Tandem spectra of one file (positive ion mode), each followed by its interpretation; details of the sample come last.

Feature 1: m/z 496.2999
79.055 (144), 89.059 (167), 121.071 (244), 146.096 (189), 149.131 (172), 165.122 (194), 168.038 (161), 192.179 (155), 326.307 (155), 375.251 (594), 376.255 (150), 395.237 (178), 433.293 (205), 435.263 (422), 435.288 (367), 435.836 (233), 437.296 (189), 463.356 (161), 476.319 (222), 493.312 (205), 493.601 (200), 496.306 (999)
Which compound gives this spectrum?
Small ions: 146.096 C10H12N+, 89.059 C4H9O2+. RT 405 s.

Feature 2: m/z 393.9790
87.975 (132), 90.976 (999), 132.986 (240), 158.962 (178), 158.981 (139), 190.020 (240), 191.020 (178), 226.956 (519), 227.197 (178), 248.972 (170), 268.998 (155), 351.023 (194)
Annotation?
Likely inorganic or metal-containing ion. (p = 0.65). RT 599 s.

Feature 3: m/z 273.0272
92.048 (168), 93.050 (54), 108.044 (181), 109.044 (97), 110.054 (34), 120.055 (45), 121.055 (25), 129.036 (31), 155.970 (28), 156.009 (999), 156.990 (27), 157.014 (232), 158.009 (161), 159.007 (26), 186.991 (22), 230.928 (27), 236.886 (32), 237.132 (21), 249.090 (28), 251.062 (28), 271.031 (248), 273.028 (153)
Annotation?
Candidate ion formulas, none certain: C10H10ClN2O5+ (51% of fragment height). RT 167 s.

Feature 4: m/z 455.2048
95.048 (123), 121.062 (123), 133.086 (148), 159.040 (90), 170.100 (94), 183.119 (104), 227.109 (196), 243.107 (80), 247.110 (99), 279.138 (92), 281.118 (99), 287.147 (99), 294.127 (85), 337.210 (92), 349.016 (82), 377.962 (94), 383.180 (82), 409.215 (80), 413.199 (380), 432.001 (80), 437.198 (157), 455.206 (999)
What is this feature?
Ion formula probably C26H31O7+. A better scan would help confirm this. RT 259 s.

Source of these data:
Source: Homo sapiens
Acquired on: maXis impact HD
Study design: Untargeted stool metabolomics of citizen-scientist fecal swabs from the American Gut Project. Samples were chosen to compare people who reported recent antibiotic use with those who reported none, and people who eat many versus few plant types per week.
Extract: 90% ethanol-water
Material: stool (fecal swab)
Method: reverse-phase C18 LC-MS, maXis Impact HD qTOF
Study: American Gut Phase 1 - Metabolomics
